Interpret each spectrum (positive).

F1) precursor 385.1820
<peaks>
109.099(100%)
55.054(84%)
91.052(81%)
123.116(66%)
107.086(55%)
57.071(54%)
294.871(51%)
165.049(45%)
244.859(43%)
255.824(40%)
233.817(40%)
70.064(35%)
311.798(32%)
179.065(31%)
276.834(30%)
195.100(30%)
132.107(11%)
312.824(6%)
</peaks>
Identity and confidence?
Fragments with one fitting formula: 123.116 C9H15+, 107.086 C8H11+, 55.054 C4H7+. Eluted at 0.9 min.

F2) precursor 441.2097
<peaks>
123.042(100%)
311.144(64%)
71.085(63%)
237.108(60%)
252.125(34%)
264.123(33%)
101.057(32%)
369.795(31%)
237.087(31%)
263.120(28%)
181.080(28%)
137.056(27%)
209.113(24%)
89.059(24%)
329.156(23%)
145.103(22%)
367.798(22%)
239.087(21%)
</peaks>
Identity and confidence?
Best ion formula, uncertain: C20H34NaO9+. This ion alone may not settle the call. Eluted at 1.1 min.

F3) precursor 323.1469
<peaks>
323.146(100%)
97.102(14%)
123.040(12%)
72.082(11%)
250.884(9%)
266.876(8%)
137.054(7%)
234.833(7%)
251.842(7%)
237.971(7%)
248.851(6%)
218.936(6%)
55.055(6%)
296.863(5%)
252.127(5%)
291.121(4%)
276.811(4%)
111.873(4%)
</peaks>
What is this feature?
Mass differences fit CH4O to 291.121. Fragments with one fitting formula: 97.102 C7H13+, 72.082 C4H10N+, 55.055 C4H7+. Eluted at 1.2 min.

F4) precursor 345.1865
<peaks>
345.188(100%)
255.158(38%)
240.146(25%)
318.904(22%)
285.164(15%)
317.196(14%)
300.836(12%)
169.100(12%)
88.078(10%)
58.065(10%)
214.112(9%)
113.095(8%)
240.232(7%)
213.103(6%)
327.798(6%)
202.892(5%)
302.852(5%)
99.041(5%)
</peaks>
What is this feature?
Mass differences fit C2H4O2 to 285.164. Fragments with one fitting formula: 169.100 C13H13+, 58.065 C3H8N+. Eluted at 1.2 min.

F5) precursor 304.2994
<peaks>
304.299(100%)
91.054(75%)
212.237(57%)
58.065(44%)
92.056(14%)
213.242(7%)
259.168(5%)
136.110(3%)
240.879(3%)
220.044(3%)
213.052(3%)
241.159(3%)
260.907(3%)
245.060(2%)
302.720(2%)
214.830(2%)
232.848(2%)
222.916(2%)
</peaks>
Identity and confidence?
[M]+ of C21H38N; probably Benzododecinium, CCCCCCCCCCCC[N+](C)(C)Cc1ccccc1 or a near isomer. Class: Benzene and substituted derivatives. This scan alone may not settle the call. Confidence 0.84. Eluted at 1.6 min.
Peaks:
  m/z 58.065 C3H8N+
  m/z 91.054 C7H7+
  m/z 212.237 C14H30N+
  m/z 304.299 precursor
Candidates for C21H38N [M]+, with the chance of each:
  Benzododecinium, CCCCCCCCCCCC[N+](C)(C)Cc1ccccc1 0.84
  none of these 0.16

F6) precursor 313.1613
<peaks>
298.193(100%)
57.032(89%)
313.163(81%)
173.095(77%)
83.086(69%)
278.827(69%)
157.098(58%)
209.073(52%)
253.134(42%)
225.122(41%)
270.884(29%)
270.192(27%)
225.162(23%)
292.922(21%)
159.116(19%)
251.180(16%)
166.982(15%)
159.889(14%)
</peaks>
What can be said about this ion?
Fragments with one fitting formula: 159.116 C12H15+, 83.086 C6H11+. Eluted at 1.9 min.

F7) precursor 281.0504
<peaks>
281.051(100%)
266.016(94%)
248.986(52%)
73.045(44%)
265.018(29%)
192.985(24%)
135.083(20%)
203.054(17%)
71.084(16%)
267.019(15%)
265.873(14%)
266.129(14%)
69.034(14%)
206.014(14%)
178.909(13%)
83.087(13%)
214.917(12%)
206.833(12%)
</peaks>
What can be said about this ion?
Fragments with one fitting formula: 69.034 C4H5O+. Eluted at 1.9 min.

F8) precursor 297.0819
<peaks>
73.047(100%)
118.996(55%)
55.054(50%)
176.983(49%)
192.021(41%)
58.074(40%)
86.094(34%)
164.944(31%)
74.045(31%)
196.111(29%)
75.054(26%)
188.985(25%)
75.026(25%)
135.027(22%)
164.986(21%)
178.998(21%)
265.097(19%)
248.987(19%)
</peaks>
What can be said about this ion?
Likely siloxane background ion. This scan alone may not settle the call. Confidence 0.93. Eluted at 1.9 min.

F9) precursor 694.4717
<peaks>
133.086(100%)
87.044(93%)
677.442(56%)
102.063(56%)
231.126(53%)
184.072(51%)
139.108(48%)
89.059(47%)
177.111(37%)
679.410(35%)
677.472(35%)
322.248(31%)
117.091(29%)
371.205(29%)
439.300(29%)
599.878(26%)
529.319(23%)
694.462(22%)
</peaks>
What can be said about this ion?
Candidate ion formulas, none certain: C33H69NNaO12+ 0.09. Mass differences fit NH3 to 677.442. Fragments with one fitting formula: 117.091 C6H13O2+, 89.059 C4H9O2+, 87.044 C4H7O2+. Often a marker: 89.059 (polyethylene glycol unit); isomers are possible. Eluted at 2.0 min.

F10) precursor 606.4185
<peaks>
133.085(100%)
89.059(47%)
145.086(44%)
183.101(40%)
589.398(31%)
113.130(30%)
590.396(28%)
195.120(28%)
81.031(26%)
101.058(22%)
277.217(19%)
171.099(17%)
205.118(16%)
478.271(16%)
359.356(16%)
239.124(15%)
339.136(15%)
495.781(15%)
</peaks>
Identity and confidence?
Fragments with one fitting formula: 145.086 C7H13O3+, 89.059 C4H9O2+. Often a marker: 89.059 (polyethylene glycol unit); isomers are possible. Eluted at 2.0 min.

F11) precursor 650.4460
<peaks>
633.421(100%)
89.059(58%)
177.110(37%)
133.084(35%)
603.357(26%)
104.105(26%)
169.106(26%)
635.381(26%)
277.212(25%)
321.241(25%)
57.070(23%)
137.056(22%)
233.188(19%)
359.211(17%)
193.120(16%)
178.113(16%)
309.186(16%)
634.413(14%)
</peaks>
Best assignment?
Mass differences fit NH3 to 633.421. Fragments with one fitting formula: 89.059 C4H9O2+, 57.070 C4H9+. Often a marker: 89.059 (polyethylene glycol unit); isomers are possible. Eluted at 2.1 min.

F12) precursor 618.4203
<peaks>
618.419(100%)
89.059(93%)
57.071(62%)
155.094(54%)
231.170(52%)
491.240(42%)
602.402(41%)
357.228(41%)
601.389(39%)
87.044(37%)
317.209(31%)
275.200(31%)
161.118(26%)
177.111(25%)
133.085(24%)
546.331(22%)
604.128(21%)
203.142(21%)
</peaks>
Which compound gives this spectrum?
Fragments with one fitting formula: 161.118 C8H17O3+, 89.059 C4H9O2+, 87.044 C4H7O2+. Often a marker: 89.059 (polyethylene glycol unit); isomers are possible. Eluted at 2.3 min.

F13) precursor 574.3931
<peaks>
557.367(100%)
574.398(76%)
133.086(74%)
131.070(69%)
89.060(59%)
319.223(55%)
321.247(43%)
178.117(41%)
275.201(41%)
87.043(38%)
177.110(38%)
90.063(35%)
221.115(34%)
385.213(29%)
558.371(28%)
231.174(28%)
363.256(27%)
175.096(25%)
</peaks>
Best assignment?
Mass differences fit NH3 to 557.367. Fragments with one fitting formula: 89.060 C4H9O2+. Often a marker: 89.060 (polyethylene glycol unit); isomers are possible. Eluted at 2.4 min.

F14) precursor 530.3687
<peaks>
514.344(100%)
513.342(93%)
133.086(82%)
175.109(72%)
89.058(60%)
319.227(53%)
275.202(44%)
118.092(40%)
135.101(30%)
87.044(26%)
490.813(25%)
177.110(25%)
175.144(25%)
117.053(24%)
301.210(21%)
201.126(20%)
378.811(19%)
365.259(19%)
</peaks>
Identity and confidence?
Mass differences fit NH3 to 513.342. Fragments with one fitting formula: 135.101 C6H15O3+, 133.086 C6H13O3+, 87.044 C4H7O2+. Often a marker: 133.086 (polyethylene glycol unit); isomers are possible. Eluted at 2.4 min.

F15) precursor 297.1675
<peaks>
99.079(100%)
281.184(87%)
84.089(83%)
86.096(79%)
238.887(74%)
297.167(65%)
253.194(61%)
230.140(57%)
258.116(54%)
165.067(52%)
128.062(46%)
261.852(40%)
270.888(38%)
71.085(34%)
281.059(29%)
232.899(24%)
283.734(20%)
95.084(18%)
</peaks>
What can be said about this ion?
Fragments with one fitting formula: 86.096 C5H12N+, 71.085 C5H11+. Often a marker: 86.096 (leucine or isoleucine immonium); isomers are possible. Eluted at 2.6 min.

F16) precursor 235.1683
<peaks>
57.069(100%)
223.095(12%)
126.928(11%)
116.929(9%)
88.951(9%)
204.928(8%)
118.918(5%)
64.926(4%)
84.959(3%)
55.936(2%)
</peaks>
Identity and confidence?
Best ion formula, uncertain: C15H23O2+. Confidence 0.58. Eluted at 3.0 min.
Peaks:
  m/z 57.069 C4H9+
Candidates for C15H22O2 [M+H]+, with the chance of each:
  3,5-Ditert-butyl-4-hydroxybenzaldehyde, CC(C)(C)c1cc(C=O)cc(C(C)(C)C)c1O 0.26
  none of these 0.74

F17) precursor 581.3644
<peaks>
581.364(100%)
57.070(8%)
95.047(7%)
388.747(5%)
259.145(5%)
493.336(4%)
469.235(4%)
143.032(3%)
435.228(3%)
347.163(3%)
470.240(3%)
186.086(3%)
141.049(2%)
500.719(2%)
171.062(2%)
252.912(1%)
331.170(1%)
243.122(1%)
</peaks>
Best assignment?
Ion C30H54NaO9+, likely [M+Na]+ of C30H54O9; structure open. This ion alone may not settle the call. Confidence 0.85. Eluted at 3.1 min.
Peaks:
  m/z 57.070 C4H9+
  m/z 95.047 C4H8NaO+
  m/z 143.032 C4H8NaO4+
  m/z 171.062 C6H12NaO4+
  m/z 243.122 C12H19O5+
  m/z 493.336 C25H49O9+
  m/z 581.364 precursor

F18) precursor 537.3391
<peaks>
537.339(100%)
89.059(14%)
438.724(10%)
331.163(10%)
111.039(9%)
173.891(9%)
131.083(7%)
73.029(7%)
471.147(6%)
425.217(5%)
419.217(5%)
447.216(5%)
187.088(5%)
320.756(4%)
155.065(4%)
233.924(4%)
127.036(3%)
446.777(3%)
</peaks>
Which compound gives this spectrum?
[M+Na]+ of C28H50O8, probably CC(C)(C)CC(C)(C)c1ccc(OCCOCCOCCOCCOCCOCCOCCO)cc1. Eluted at 3.2 min.

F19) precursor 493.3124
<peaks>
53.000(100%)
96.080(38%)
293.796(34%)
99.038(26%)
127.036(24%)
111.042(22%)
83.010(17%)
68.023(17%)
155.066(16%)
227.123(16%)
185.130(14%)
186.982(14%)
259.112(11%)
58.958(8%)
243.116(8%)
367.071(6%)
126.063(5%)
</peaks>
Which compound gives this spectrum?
Best ion formula, uncertain: C26H46NaO7+. This ion alone may not settle the call. Confidence 0.72. Eluted at 3.2 min.
Peaks:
  m/z 53.000 CH2NaO+
  m/z 83.010 C2H4NaO2+
  m/z 111.042 C4H8NaO2+
  m/z 127.036 C4H8NaO3+

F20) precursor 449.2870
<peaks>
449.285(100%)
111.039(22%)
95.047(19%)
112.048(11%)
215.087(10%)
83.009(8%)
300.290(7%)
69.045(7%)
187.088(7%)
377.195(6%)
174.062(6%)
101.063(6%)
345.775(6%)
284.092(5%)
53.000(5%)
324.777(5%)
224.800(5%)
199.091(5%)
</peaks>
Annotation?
Best ion formula, uncertain: C24H42NaO6+. This scan alone may not settle the call. Eluted at 3.3 min.

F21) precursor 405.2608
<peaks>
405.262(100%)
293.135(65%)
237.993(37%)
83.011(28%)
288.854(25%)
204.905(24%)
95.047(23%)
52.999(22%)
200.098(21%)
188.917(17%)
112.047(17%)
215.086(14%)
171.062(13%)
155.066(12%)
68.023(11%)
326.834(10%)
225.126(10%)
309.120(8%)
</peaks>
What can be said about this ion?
Composition C22H38NaO5+; not identified further. This ion alone may not settle the call. Eluted at 3.3 min.

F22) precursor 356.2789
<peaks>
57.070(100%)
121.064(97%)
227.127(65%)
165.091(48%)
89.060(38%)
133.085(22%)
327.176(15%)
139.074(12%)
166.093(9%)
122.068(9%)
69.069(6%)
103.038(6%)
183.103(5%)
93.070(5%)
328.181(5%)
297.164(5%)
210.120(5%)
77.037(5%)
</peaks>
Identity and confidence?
[M+NH4]+ of C20H34O4, probably CC(C)(C)CC(C)(C)c1ccc(OCCOCCOCCO)cc1. Class: Benzene and substituted derivatives. Confidence 0.71. Eluted at 3.3 min.
Peaks:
  m/z 57.070 C4H9+
  m/z 69.069 C5H9+
  m/z 93.070 C7H9+
  m/z 121.064 C8H9O+
  m/z 165.091 C10H13O2+
  m/z 227.127 C12H19O4+
Candidates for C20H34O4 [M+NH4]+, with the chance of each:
  CC(C)(C)CC(C)(C)c1ccc(OCCOCCOCCO)cc1 0.71
  none of these 0.29

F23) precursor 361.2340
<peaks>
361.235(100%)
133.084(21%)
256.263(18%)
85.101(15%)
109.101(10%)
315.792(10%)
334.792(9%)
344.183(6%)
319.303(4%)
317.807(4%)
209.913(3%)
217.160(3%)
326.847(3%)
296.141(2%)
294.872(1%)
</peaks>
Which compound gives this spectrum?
Best ion formula, uncertain: C20H34NaO4+. This ion alone may not settle the call. Eluted at 3.4 min.

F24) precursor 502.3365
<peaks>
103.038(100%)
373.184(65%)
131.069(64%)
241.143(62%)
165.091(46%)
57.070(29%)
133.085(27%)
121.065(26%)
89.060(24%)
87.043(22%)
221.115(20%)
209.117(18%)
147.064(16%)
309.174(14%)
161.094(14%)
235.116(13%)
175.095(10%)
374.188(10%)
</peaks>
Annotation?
[M+NH4]+ of C26H44O8; best candidate, uncertain: CC(C)(C)CC(C)(C)c1ccc(OCCOCCOCCOCCOCCOCC(=O)O)cc1. Confidence 0.56. Eluted at 3.4 min.
Peaks:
  m/z 57.070 C4H9+
  m/z 87.043 C4H7O2+
  m/z 89.060 C4H9O2+
  m/z 103.038 C4H7O3+
  m/z 121.065 C8H9O+
  m/z 133.085 C6H13O3+
  m/z 165.091 C10H13O2+
  m/z 209.117 C12H17O3+
  m/z 241.143 C13H21O4+
  m/z 373.184 C18H29O8+
Candidates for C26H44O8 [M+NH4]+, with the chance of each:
  CC(C)(C)CC(C)(C)c1ccc(OCCOCCOCCOCCOCCOCC(=O)O)cc1 0.56
  CCCCCCCCc1ccc(OCCOCCOCCOCCOCCOCC(=O)O)cc1 0.12
  CCCCCC(C)(C)c1ccc(OCCOCCOCCOCCOCCOCC(=O)O)cc1 0.03
  none of these 0.29

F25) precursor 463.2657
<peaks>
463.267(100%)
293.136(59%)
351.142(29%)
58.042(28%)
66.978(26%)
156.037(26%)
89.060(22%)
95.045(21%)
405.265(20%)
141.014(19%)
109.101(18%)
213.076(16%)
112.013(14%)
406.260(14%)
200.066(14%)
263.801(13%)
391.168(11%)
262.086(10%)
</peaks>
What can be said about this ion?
Best ion formula, uncertain: C24H40NaO7+. This ion alone may not settle the call. Confidence 0.71. Eluted at 3.5 min.
Peaks:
  m/z 109.101 C8H13+
  m/z 213.076 C10H13O5+
  m/z 293.136 C14H22NaO5+
  m/z 351.142 C16H24NaO7+
  m/z 405.265 C24H37O5+
  m/z 463.267 precursor

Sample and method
Instrument: 6545 Q-TOF LC/MS
Run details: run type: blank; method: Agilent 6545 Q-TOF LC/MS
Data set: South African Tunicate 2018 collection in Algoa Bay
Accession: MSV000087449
